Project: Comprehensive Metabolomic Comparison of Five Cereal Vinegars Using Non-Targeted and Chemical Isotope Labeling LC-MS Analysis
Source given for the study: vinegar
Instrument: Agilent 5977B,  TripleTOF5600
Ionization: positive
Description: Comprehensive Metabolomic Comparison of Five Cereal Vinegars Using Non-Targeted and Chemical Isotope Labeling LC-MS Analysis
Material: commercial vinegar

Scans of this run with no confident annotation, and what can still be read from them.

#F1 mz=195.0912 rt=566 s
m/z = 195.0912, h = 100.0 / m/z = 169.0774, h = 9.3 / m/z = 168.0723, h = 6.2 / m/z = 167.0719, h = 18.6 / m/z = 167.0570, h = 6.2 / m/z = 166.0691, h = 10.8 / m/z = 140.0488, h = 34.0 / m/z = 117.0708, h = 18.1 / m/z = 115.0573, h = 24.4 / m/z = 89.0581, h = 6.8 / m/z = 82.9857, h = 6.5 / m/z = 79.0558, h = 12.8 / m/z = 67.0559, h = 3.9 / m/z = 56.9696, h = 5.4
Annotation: Ion formula C13H11N2+; adduct and structure open.

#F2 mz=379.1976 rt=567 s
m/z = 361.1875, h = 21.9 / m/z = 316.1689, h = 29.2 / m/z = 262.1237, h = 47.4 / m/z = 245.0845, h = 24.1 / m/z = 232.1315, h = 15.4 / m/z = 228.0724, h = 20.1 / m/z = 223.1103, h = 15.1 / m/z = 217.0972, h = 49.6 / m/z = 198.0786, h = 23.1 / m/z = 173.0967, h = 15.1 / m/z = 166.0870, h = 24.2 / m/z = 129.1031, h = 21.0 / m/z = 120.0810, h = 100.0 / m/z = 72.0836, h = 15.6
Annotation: Losses from the precursor: H2O to 361.1875. Tentatively Phe-Asn-Val, CC(C)C(NC(=O)C(CC(N)=O)NC(=O)C(N)Cc1ccccc1)C(=O)O or a related isomer (C18H26N4O5, [M+H]+). Likely class: Polypeptides.
Candidates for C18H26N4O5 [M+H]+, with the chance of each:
- 69% Phe-Asn-Val, CC(C)C(NC(=O)C(CC(N)=O)NC(=O)C(N)Cc1ccccc1)C(=O)O
- 31% other

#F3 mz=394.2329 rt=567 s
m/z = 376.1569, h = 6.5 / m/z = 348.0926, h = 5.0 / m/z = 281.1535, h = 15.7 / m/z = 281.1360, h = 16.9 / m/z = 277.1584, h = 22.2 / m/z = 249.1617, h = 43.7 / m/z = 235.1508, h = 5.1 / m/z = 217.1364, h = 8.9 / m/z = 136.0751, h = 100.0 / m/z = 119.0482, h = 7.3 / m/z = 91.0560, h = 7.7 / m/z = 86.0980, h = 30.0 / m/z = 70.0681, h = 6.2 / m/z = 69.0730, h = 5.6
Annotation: Tentatively Ile-Tyr-Val, CCC(C)C(N)C(=O)NC(Cc1ccc(O)cc1)C(=O)NC(C(=O)O)C(C)C or a related isomer (C20H31N3O5, [M+H]+).
Candidates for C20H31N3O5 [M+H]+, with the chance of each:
- 28% Ile-Tyr-Val, CCC(C)C(N)C(=O)NC(Cc1ccc(O)cc1)C(=O)NC(C(=O)O)C(C)C
- 5% Tyr-Ile-Val, CCC(C)C(NC(=O)C(N)Cc1ccc(O)cc1)C(=O)NC(C(=O)O)C(C)C
- 5% Leu-Tyr-Val, CC(C)CC(N)C(=O)NC(Cc1ccc(O)cc1)C(=O)NC(C(=O)O)C(C)C
- 4% Tyr-Leu-Val, CC(C)CC(NC(=O)C(N)Cc1ccc(O)cc1)C(=O)NC(C(=O)O)C(C)C
- 58% other

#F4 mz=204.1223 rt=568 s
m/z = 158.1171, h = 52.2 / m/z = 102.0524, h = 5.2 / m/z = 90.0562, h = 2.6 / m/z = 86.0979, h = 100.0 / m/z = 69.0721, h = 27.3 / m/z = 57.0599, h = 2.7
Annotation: Losses from the precursor: CH2O2 to 158.1171. Tentative composition C9H18NO4+. This spectrum alone may not be enough to confirm it.

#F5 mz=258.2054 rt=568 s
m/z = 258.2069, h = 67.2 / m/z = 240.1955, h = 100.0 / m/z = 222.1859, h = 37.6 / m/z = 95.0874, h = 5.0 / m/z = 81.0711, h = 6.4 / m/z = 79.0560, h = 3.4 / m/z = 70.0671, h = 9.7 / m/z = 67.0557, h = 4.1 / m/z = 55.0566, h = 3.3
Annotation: Losses from the precursor: H2O to 240.1955, 2 H2O to 222.1859. Tentative composition C14H28NO3+. This spectrum alone may not be enough to confirm it.

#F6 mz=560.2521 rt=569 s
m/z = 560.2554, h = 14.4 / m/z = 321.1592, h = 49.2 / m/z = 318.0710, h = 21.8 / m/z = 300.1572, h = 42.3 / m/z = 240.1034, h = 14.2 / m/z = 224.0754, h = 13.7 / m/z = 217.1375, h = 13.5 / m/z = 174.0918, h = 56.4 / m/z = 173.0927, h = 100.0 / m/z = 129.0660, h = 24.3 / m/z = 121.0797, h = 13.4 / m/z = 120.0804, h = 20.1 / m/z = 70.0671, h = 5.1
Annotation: Ion C26H35N6O8+, likely [M+H]+ of C26H34N6O8; structure open. Likely class: Polypeptides. The selected precursor is its M+1 isotope peak.

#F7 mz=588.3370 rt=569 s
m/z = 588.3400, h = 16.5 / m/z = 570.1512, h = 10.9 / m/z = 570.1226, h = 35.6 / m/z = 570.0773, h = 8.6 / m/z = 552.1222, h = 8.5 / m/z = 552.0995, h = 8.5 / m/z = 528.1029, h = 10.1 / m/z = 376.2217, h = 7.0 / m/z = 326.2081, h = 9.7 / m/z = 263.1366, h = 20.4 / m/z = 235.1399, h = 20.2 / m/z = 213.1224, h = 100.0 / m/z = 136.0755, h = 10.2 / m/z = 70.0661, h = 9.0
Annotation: Ion C30H46N5O7+, likely [M+H]+ of C30H45N5O7; structure open.
Candidates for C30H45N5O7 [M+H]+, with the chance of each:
- 13% CCC(C)C(NC(=O)C(NC(=O)C(N)Cc1ccc(O)cc1)C(C)C)C(=O)N1CCCC1C(=O)N1CCCC1C(=O)O (in silico)
- 87% other

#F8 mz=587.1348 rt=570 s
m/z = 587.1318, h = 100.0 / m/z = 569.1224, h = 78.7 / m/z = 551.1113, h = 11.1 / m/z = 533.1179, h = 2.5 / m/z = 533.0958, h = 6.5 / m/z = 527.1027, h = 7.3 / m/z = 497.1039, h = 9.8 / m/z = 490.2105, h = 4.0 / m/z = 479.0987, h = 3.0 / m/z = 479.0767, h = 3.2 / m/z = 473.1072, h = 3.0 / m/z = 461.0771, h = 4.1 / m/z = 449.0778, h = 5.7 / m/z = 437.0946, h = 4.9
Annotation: No annotation.

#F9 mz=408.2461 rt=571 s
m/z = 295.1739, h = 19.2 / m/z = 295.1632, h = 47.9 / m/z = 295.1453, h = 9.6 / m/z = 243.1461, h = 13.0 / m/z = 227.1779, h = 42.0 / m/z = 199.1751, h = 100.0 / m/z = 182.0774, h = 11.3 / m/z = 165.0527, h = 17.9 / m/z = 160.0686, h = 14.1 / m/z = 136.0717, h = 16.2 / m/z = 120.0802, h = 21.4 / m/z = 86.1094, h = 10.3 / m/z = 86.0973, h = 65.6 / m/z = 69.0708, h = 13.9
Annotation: Tentative composition C21H34N3O5+. This spectrum alone may not be enough to confirm it.

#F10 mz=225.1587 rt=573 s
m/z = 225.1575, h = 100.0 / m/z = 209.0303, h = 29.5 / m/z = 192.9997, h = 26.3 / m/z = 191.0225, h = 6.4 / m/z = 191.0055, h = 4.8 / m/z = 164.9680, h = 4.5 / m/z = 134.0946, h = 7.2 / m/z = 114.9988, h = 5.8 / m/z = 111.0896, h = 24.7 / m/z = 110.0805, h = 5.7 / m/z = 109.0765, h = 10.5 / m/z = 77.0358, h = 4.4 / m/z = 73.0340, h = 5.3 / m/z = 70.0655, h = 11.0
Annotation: By mass alone: 109.0765 C6H9N2+, 70.0655 C4H8N+.

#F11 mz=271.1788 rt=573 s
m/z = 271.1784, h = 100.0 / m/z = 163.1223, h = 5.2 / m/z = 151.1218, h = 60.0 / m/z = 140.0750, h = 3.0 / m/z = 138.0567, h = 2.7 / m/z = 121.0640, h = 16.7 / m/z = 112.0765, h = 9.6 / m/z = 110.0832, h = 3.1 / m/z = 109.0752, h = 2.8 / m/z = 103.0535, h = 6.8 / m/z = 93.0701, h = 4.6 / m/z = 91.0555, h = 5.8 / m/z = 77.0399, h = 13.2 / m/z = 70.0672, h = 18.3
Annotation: By mass alone: 112.0765 C6H10NO+, 93.0701 C7H9+, 91.0555 C7H7+, 77.0399 C6H5+.

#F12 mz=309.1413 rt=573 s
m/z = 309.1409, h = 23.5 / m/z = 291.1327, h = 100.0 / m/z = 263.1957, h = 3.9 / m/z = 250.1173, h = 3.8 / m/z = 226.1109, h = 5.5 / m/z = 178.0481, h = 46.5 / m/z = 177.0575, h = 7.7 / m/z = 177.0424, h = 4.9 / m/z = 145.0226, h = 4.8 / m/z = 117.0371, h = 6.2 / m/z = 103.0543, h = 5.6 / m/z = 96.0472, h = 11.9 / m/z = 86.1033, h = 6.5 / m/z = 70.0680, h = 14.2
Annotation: Losses from the precursor: H2O to 291.1327. By mass alone: 103.0543 C8H7+. Tentative formulas, best first: C13H22N2NaO5+ (score 0.10, explains 60%).

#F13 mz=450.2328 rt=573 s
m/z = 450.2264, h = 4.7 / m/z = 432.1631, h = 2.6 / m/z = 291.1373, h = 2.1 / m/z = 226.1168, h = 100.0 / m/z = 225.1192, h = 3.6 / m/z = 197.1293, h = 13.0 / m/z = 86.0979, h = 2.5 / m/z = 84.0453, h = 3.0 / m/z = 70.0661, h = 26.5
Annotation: Tentative composition C21H32N5O6+.

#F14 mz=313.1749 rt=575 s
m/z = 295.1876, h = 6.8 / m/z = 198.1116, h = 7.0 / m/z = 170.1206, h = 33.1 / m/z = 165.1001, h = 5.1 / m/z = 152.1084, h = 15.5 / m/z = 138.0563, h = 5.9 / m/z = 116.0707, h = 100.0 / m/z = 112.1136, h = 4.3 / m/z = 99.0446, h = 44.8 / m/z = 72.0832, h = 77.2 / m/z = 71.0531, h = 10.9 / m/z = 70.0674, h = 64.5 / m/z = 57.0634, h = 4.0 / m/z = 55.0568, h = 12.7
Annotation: By mass alone: 138.0563 C7H8NO2+, 116.0707 C5H10NO2+.

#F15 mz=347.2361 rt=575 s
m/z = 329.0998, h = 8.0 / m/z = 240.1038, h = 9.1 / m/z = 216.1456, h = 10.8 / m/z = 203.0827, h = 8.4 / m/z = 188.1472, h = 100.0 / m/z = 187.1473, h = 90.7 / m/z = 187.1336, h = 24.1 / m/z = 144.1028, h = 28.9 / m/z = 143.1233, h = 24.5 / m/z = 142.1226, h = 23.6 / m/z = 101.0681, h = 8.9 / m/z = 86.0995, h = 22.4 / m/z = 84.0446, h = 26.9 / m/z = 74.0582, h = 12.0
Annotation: Ion C16H32N3O5+, likely [M+H]+ of C16H31N3O5; structure open. Likely class: Polypeptides. The selected precursor is its M+1 isotope peak.

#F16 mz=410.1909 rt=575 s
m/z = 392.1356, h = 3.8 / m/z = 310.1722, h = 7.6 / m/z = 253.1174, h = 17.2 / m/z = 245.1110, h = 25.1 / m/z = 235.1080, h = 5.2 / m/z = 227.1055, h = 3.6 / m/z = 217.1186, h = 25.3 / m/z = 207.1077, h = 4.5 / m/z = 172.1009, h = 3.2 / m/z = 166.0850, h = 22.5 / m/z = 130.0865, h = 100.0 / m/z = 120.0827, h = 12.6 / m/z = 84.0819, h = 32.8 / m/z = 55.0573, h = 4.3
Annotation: Ion C19H28N3O7+, likely [M+H]+ of C19H27N3O7; structure open.

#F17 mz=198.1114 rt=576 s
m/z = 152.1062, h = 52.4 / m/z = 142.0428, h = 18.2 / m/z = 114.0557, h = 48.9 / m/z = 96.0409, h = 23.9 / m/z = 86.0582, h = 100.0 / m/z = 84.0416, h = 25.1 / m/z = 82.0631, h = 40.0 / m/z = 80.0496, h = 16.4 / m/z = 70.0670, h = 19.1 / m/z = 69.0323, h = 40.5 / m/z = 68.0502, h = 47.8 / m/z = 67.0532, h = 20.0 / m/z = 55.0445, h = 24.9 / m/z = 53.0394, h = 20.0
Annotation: Losses from the precursor: CH2O2 to 152.1062. Tentative composition C10H16NO3+. This spectrum alone may not be enough to confirm it.

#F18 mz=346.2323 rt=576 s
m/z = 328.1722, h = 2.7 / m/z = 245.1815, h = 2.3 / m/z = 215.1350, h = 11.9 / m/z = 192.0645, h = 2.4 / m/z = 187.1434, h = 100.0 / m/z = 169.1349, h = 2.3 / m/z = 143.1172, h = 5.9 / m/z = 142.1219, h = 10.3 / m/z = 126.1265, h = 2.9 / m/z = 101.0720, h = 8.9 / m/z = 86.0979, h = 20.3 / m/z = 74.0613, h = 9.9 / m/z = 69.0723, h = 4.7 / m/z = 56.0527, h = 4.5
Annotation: Tentatively Thr-Ile-Leu, CCC(C)C(NC(=O)C(N)C(C)O)C(=O)NC(CC(C)C)C(=O)O or a related isomer (C16H31N3O5, [M+H]+). Likely class: Polypeptides.
Candidates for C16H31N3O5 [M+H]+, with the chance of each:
- 4% Thr-Ile-Leu, CCC(C)C(NC(=O)C(N)C(C)O)C(=O)NC(CC(C)C)C(=O)O
- 4% Thr-Ile-Ile, CCC(C)C(NC(=O)C(NC(=O)C(N)C(C)O)C(C)CC)C(=O)O
- 4% Thr-Leu-Leu, CC(C)CC(NC(=O)C(CC(C)C)NC(=O)C(N)C(C)O)C(=O)O
- 4% Thr-Leu-Ile, CCC(C)C(NC(=O)C(CC(C)C)NC(=O)C(N)C(C)O)C(=O)O
- 84% other

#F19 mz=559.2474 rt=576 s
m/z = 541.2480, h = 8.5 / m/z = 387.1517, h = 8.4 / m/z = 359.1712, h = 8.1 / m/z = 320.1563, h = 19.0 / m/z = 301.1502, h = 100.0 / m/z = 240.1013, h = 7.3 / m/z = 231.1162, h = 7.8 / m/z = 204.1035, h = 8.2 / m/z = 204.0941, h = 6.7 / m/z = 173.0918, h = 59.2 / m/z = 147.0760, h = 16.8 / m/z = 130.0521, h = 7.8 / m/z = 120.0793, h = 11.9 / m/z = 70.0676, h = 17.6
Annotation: Ion C26H35N6O8+, likely [M+H]+ of C26H34N6O8; structure open. This scan alone may not settle the call.
Candidates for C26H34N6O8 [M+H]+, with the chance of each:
- 14% NC(=O)CCC(NC(=O)C1CCC(=O)N1)C(=O)NC(Cc1ccccc1)C(=O)N1CCCC1C(=O)NCC(=O)O (in silico)
- 86% other

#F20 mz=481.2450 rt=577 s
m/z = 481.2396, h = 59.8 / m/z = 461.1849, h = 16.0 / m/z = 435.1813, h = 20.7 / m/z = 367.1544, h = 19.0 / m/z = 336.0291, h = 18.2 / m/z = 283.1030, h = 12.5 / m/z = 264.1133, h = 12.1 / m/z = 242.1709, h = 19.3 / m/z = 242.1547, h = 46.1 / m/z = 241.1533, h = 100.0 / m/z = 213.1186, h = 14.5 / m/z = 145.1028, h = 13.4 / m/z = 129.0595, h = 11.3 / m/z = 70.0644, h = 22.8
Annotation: Tentative composition C22H34N5O7+. The selected precursor is its M+1 isotope peak.

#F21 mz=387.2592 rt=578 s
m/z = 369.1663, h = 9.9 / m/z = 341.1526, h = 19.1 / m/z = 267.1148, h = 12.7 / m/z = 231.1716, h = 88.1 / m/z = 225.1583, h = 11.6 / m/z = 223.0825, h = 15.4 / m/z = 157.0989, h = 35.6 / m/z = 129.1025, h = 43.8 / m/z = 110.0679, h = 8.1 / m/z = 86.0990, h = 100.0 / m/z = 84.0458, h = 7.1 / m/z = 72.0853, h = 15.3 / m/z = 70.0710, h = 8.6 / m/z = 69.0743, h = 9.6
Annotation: Tentative composition C18H35N4O5+.

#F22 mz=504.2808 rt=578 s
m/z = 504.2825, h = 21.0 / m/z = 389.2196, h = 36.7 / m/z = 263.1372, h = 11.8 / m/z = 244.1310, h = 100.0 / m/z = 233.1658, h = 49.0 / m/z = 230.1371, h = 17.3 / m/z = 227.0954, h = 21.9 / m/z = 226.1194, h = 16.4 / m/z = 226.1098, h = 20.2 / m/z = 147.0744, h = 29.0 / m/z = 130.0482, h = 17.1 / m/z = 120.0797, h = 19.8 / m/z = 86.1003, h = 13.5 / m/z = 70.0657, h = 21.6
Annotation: Ion formula C25H38N5O6+; adduct and structure open. This scan alone may not settle the call.

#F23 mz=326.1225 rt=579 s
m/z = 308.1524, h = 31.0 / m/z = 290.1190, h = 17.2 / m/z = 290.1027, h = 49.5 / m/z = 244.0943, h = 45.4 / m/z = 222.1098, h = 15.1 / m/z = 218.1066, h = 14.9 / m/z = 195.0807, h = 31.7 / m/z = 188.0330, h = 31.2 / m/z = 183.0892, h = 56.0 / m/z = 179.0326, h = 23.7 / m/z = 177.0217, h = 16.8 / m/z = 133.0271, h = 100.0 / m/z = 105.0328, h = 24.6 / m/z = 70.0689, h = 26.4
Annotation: Losses from the precursor: 2 H2O to 290.1027. Tentative composition C15H20NO7+.

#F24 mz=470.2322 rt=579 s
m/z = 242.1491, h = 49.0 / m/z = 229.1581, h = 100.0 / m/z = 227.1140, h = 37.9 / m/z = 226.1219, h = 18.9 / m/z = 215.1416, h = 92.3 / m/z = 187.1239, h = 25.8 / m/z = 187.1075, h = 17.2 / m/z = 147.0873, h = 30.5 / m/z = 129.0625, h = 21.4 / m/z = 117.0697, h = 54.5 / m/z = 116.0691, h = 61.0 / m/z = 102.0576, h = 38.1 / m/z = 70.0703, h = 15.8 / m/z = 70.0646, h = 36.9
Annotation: Tentative composition C21H33N4O8+. The selected precursor is its M+1 isotope peak.

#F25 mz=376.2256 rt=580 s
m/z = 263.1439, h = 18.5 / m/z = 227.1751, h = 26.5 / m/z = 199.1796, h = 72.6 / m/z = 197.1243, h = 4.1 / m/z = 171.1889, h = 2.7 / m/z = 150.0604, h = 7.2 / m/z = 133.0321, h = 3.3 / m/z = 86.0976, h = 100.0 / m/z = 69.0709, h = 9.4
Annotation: Tentatively Leu-Ile-Met, CCC(C)C(NC(=O)C(N)CC(C)C)C(=O)NC(CCSC)C(=O)O or a related isomer (C17H33N3O4S, [M+H]+).

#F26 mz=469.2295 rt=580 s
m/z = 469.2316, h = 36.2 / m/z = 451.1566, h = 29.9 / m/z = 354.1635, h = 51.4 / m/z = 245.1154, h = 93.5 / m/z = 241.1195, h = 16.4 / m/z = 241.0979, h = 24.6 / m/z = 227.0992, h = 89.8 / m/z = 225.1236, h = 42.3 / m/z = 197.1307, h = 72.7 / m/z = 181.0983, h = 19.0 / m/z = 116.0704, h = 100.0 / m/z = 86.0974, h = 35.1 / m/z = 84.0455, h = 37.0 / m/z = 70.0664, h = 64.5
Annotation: Tentative composition C21H33N4O8+.

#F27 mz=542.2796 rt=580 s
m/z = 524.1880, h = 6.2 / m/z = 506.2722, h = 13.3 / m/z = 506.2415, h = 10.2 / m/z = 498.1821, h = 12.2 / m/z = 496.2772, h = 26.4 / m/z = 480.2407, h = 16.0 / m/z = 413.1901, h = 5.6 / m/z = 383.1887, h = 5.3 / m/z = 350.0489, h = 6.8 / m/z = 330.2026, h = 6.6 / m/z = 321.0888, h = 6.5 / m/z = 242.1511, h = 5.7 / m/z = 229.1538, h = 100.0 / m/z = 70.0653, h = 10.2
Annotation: Losses from the precursor: CH2O2 to 496.2772. By mass alone: 70.0653 C4H8N+.

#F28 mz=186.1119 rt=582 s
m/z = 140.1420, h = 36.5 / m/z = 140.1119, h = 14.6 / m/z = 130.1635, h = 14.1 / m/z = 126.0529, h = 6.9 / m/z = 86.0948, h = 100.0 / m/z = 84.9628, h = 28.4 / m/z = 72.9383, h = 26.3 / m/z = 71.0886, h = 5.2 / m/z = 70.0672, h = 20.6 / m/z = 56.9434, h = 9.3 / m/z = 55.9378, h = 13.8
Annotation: Tentative composition C9H16NO3+. Some main peaks are unassigned, so the spectrum may be mixed.

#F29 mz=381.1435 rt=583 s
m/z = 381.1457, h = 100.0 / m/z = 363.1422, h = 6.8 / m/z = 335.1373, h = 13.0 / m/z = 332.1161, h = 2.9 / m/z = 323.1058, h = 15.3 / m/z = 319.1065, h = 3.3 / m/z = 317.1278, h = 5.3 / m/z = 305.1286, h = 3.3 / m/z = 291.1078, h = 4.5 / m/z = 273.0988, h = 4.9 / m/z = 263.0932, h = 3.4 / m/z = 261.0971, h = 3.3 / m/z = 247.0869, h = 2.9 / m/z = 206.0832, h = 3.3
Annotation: Losses from the precursor: CH2O2 to 335.1373, CH2O2 + H2O to 317.1278. Tentative composition C21H21N2O5+.
